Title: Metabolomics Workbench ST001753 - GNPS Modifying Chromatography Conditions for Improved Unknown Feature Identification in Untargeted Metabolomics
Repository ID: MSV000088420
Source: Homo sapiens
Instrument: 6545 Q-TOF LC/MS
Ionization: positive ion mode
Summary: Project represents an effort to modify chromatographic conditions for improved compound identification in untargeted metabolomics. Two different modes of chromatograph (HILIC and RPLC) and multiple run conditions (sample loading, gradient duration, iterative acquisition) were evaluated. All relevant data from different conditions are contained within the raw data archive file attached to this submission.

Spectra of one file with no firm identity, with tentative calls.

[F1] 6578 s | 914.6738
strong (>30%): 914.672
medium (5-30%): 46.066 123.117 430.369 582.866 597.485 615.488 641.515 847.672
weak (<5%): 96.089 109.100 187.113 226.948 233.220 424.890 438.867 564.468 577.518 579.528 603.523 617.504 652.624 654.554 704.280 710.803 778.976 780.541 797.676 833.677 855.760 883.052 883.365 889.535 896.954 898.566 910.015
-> Fragments with one fitting formula: 123.117 C9H15+, 46.066 C2H8N+.

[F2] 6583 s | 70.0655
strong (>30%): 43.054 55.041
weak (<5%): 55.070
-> Likely formula C4H7N ([M+H]+, ion C4H8N+).
Chance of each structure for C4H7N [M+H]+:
1-methylcycloprop-2-en-1-amine, CC1(N)C=C1 18%
Butyronitrile, CCCC#N 12%
2-methylcyclopropan-1-imine, CC1CC1=N 9%
none of these 61%
Peaks:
43.054 C3H7+

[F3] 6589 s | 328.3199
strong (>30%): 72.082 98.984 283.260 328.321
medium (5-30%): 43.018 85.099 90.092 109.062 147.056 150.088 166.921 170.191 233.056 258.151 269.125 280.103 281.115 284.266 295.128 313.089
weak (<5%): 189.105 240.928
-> Ion formula C20H42NO2+; adduct and structure open. A better scan would help confirm this.

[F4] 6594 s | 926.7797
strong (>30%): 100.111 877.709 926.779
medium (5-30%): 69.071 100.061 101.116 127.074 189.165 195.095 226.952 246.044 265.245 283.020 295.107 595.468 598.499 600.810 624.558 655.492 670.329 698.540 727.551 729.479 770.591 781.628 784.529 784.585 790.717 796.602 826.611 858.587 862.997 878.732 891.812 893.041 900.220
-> Fragments with one fitting formula: 100.111 C6H14N+, 69.071 C5H9+.

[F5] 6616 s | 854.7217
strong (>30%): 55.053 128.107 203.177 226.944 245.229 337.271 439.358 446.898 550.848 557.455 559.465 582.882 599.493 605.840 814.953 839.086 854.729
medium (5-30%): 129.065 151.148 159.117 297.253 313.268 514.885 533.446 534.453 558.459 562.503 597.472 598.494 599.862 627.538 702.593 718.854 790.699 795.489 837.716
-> Ion formula probably C54H96NO6+.

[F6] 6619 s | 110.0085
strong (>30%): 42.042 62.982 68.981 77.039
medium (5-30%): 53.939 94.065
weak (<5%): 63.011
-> No confident match or formula.

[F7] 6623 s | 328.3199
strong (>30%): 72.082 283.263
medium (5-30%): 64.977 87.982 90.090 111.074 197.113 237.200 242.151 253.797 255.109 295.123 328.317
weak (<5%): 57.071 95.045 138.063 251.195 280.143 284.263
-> Ion formula probably C20H42NO2+. This spectrum alone may not be enough to confirm it.
Chance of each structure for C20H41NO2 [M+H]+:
1-(dimethylamino)ethyl hexadecanoate, CCCCCCCCCCCCCCCC(=O)OC(C)N(C)C 10%
2-(dimethylamino)ethyl hexadecanoate, CCCCCCCCCCCCCCCC(=O)OCCN(C)C 8%
none of these 82%
Peaks:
328.317 precursor
283.263 C18H35O2+
72.082 C4H10N+

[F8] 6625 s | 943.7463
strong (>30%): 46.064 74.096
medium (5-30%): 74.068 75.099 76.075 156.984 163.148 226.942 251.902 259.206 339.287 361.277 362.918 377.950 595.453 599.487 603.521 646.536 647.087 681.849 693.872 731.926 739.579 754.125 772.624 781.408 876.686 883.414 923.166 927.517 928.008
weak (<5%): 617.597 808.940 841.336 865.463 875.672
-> Fragments with one fitting formula: 163.148 C12H19+, 76.075 C3H10NO+, 74.096 C4H12N+, 46.064 C2H8N+.

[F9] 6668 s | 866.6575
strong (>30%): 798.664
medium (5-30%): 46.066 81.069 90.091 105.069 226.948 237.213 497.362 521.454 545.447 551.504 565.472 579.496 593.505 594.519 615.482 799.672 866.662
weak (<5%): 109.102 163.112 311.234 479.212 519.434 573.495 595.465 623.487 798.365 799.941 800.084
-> Fragments with one fitting formula: 90.091 C4H12NO+, 81.069 C6H9+, 46.066 C2H8N+.

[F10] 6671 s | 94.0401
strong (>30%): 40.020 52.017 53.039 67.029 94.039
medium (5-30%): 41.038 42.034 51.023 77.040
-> Ion formula probably C4H4N3+. This spectrum alone may not be enough to confirm it.

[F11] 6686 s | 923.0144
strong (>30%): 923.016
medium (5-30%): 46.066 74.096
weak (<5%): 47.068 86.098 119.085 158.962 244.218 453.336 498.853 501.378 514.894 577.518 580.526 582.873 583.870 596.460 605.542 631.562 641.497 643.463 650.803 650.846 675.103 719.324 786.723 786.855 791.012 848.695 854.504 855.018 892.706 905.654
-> Fragments with one fitting formula: 119.085 C9H11+, 74.096 C4H12N+, 46.066 C2H8N+.

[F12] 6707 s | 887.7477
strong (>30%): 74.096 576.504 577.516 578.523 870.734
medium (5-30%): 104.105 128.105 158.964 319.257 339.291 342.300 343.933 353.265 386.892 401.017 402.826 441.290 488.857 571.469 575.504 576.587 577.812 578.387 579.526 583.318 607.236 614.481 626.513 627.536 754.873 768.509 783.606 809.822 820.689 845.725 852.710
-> Precursor loses H2O + NH3 to 852.710. Fragments with one fitting formula: 74.096 C4H12N+.

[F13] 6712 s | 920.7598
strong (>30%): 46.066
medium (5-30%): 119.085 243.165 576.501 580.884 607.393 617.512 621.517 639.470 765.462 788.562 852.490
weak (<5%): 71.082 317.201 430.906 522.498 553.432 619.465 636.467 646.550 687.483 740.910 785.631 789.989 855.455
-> Fragments with one fitting formula: 119.085 C9H11+, 46.066 C2H8N+.

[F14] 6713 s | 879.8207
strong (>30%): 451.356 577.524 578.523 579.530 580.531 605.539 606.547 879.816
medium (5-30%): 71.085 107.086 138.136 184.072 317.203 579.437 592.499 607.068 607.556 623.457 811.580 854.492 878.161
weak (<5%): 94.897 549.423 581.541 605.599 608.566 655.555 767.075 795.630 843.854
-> Fragments with one fitting formula: 107.086 C8H11+, 71.085 C5H11+.

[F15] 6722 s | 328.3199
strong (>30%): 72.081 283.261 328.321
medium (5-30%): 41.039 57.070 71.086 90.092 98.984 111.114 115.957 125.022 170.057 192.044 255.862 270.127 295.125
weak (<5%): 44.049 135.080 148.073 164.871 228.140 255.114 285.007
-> Ion formula probably C20H42NO2+. This spectrum alone may not be enough to confirm it.
Chance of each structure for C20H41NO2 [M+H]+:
1-(dimethylamino)ethyl hexadecanoate, CCCCCCCCCCCCCCCC(=O)OC(C)N(C)C 10%
2-(dimethylamino)ethyl hexadecanoate, CCCCCCCCCCCCCCCC(=O)OCCN(C)C 8%
none of these 82%
Peaks:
328.321 precursor
283.261 C18H35O2+
90.092 C4H12NO+
72.081 C4H10N+
71.086 C5H11+
57.070 C4H9+
44.049 C2H6N+
41.039 C3H5+
